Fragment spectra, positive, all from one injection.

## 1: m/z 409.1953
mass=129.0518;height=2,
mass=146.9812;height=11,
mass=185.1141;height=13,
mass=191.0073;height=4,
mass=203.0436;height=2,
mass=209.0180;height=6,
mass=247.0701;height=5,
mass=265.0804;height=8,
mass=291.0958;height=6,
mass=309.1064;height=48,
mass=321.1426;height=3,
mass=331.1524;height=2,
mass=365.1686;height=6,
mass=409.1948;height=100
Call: Best ion formula, uncertain: C16H35NaO8P+. Estimated probability 0.72. RT 7.4 min.
Annotated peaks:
  409.1948: C16H35NaO8P+ (precursor)
  365.1686: C14H31NaO7P+ loss of C2H4O
  321.1426: C12H27NaO6P+ loss of C4H8O2
  309.1064: C10H23NaO7P+
  291.0958: C10H21NaO6P+
  265.0804: C8H19NaO6P+
  247.0701: C8H17NaO5P+
  209.0180: C4H11NaO6P+
  191.0073: C4H9NaO5P+
  185.1141: C8H18NaO3+
  146.9812: C2H5NaO4P+

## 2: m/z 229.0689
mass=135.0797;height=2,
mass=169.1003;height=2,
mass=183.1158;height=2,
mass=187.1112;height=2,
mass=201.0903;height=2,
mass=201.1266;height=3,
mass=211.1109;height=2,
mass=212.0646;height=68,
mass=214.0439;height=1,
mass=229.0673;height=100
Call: Ion C14H13OS+, likely [M+H]+ of C14H12OS; structure open. Estimated probability 0.76. RT 7.3 min.
Annotated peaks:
  229.0673: C14H13OS+ (precursor)
  212.0646: C14H12S+•
Structure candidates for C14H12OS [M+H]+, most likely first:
  2,8-dimethyldibenzothiophene 5-oxide, Cc1ccc2c(c1)-c1cc(C)ccc1S2=O (0.16)
  2-methyl-9H-thioxanthene 10-oxide, Cc1ccc2c(c1)Cc1ccccc1S2=O (0.05)
  2-methylsulfinyl-9H-fluorene, CS(=O)c1ccc2c(c1)Cc1ccccc1-2 (0.03)
  3,7-dimethyldibenzothiophene 5-oxide, Cc1ccc2c(c1)S(=O)c1cc(C)ccc1-2 (0.03)
  something else (0.73)

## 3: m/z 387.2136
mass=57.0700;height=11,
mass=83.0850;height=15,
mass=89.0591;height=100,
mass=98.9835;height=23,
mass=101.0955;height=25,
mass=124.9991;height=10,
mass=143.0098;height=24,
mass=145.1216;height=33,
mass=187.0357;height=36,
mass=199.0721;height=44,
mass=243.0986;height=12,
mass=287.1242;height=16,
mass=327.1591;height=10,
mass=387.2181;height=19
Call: Tentatively bis[2-(2-butoxyethoxy)ethyl] hydrogen phosphate, CCCCOCCOCCOP(=O)(O)OCCOCCOCCCC (C16H35O8P, [M+H]+). Class: Organic phosphoric acids and derivatives. Estimated probability 0.68. RT 7.4 min.
Annotated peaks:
  287.1242: C10H24O7P+
  243.0986: C8H20O6P+
  199.0721: C6H16O5P+
  187.0357: C4H12O6P+
  145.1216: C8H17O2+
  143.0098: C2H8O5P+
  124.9991: C2H6O4P+
  101.0955: C6H13O+
  98.9835: H4O4P+
  89.0591: C4H9O2+
  83.0850: C6H11+
  57.0700: C4H9+
Structure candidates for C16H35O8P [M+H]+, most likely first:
  bis[2-(2-butoxyethoxy)ethyl] hydrogen phosphate, CCCCOCCOCCOP(=O)(O)OCCOCCOCCCC (0.68)
  something else (0.32)

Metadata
Source given for the study: environmental samples
MS platform: Q Exactive
Sample metadata: material: deep seawater dissolved organic matter; setting: GOSHIP cruise, Pacific, deep water (>500 m)
Title: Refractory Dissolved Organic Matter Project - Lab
